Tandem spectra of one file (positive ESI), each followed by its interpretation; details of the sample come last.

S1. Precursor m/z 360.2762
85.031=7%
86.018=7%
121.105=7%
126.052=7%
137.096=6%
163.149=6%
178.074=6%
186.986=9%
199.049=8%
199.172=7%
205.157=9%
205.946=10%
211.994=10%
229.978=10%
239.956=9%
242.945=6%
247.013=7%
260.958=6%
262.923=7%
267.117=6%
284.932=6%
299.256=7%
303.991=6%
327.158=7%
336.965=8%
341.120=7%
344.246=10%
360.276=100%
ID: Tentative composition C19H38NO5+. A better scan would help confirm this. Retention 370 s.

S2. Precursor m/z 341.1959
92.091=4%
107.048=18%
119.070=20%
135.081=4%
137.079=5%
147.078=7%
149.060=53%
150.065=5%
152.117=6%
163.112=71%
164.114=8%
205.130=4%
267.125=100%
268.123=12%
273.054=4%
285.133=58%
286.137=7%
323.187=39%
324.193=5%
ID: Ion C18H29O6+, likely [M+H]+ of C18H28O6; structure open. Retention 419 s.
Possible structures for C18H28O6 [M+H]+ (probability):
CC(C)(C)c1cc(CCC(=O)OCC(CO)(CO)CO)ccc1O (in silico): 0.21
not listed: 0.79

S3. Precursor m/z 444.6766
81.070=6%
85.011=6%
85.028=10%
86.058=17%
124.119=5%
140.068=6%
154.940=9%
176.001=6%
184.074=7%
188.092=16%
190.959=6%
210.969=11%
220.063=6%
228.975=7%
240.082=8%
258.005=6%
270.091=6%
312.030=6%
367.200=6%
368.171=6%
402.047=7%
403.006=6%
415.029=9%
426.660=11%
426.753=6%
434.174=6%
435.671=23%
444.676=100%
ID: Low-mass fragments fit 85.028 C4H5O2+, 81.070 C6H9+. Retention 455 s.

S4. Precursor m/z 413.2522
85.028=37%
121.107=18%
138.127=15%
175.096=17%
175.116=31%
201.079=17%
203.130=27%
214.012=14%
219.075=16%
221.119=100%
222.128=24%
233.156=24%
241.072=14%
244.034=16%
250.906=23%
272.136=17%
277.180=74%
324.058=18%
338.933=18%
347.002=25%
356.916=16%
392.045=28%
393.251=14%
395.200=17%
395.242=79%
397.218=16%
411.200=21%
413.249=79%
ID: Tentative composition C22H37O7+. A better scan would help confirm this. Retention 393 s.

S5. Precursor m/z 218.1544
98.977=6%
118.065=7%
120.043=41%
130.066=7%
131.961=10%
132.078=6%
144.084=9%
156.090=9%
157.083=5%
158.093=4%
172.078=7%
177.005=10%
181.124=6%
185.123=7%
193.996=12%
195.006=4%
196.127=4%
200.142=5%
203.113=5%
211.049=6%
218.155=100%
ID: Tentative composition C14H20NO+. Retention 423 s.

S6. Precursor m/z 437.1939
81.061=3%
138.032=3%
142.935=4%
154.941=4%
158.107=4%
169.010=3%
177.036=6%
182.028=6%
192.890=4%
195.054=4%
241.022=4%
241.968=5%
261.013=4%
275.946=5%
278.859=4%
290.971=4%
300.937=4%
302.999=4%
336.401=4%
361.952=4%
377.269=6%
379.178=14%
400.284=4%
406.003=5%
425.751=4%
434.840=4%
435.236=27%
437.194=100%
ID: Tentative composition C24H30NaO6+. This ion alone may not settle the call. Retention 409 s.

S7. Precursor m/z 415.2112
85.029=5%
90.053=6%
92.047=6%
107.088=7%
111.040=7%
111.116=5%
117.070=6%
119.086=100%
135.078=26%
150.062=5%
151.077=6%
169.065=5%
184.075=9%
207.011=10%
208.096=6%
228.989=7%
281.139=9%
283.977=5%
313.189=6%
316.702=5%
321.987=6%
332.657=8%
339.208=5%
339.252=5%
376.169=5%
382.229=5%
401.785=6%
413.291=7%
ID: Tentative composition C22H32NaO6+. Retention 471 s.

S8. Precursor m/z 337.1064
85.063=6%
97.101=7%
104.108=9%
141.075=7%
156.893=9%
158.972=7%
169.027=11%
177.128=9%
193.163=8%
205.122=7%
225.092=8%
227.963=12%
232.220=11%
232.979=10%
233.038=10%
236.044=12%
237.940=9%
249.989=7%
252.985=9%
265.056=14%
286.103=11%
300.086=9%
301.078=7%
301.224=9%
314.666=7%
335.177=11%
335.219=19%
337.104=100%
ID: Low-mass fragments fit 104.108 C5H14NO+, 97.101 C7H13+. Commonly read as 104.108 (choline), though other structures fit. Retention 444 s.

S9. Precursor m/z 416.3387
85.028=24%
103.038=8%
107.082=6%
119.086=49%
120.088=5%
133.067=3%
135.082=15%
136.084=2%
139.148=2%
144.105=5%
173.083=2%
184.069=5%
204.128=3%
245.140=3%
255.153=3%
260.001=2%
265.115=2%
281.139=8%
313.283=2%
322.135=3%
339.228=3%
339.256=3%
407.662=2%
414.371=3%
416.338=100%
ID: Composition C23H46NO5+; not identified further. A better scan would help confirm this. Retention 466 s.

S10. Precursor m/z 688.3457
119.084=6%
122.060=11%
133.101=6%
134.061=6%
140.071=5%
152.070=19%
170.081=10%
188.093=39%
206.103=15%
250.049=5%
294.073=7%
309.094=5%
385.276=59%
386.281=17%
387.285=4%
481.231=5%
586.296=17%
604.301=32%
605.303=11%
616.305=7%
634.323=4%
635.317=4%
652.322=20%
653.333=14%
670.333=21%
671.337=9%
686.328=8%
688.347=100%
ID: [M+H]+ of C33H54NO12P; a weak lead is CCC=CCC=CCC=CCC=CCC=CCC=CCCC(=O)OC(CO)COP(=O)(O)OCCNCC1(O)OCC(O)C(O)C1O or something close to it. Retention 466 s.
Possible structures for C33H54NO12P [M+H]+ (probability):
CCC=CCC=CCC=CCC=CCC=CCC=CCCC(=O)OC(CO)COP(=O)(O)OCCNCC1(O)OCC(O)C(O)C1O: 0.37
CCC=CCC=CCC=CCC=CCC=CCC=CCCC(=O)OCC(O)COP(=O)(O)OCCNCC1(O)OCC(O)C(O)C1O: 0.33
not listed: 0.30

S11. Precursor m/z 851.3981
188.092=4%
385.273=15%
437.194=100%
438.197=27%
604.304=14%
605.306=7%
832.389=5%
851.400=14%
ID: Tentative composition C48H60NaO12+. A better scan would help confirm this. Retention 454 s.

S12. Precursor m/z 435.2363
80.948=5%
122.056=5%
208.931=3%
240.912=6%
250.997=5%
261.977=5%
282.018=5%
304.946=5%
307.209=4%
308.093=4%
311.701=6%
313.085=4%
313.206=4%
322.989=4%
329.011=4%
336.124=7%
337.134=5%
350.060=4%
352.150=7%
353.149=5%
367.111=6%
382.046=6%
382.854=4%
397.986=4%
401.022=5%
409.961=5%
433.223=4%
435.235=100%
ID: Tentative composition C22H36NaO7+. This ion alone may not settle the call. Retention 394 s.

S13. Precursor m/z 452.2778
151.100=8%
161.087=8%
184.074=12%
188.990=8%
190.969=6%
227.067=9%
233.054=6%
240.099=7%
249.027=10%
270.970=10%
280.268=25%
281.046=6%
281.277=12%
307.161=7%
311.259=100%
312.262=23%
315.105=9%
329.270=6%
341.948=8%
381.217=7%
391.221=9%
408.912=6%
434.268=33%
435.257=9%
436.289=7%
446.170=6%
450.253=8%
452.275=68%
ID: Fragment formulas: 434.268 C21H41NO6P+, 391.221 C19H36O6P+, 311.259 C19H35O3+, 227.067 C7H16O6P+. Tentative composition C21H43NO7P+. Retention 459 s.

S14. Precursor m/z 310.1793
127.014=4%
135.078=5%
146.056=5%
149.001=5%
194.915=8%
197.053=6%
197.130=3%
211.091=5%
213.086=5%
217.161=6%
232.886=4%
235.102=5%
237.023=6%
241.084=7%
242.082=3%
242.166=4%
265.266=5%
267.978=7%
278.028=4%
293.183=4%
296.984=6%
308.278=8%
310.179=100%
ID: Tentative composition C18H25NNaO2+. This ion alone may not settle the call. Retention 452 s.

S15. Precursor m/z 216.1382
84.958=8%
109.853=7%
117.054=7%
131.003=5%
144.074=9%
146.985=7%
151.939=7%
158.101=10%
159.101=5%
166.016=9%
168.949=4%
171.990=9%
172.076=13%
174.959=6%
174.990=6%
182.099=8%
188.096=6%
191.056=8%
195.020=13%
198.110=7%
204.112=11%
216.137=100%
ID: Tentative composition C14H18NO+. A better scan would help confirm this. Retention 405 s.

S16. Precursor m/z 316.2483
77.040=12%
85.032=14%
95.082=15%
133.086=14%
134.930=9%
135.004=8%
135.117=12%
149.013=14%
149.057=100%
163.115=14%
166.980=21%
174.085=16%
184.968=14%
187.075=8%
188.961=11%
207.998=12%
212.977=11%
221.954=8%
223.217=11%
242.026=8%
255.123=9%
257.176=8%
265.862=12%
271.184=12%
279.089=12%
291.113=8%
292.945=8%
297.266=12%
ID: Assigned ions: 135.117 C10H15+, 77.040 C6H5+. Tentative composition C17H34NO4+. Much of the strong signal is not assigned to this ion. Retention 372 s.

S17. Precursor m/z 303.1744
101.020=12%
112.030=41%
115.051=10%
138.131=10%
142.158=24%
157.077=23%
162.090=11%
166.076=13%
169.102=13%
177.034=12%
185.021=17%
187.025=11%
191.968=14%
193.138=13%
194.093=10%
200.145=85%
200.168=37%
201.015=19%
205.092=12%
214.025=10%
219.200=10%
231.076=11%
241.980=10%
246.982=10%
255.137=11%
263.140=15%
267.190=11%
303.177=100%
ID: Low-mass fragments fit 142.158 C9H20N+. Retention 388 s.

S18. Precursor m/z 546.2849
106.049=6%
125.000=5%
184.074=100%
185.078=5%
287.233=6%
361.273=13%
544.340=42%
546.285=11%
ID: Probably LPS 20:4, C26H44NO9P, as [M+H]+. Retention 473 s.

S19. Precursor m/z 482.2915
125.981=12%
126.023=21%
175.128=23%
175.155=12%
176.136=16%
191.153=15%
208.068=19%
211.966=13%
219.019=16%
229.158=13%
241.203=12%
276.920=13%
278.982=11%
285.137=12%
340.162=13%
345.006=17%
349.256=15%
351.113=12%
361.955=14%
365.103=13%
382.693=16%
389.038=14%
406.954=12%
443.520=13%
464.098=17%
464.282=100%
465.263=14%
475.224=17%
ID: Neutral losses: NH3 to 465.263, H2O to 464.282. Retention 368 s.

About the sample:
Organism or sample type: Mus musculus
Acquired on: Bruker impact HD (Q-TOF)
Material: fetal liver
Time: embryonic day 17.5
Study: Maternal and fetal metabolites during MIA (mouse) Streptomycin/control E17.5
Tags: microbiome, fetomaternal, pregnancy, antibiotics
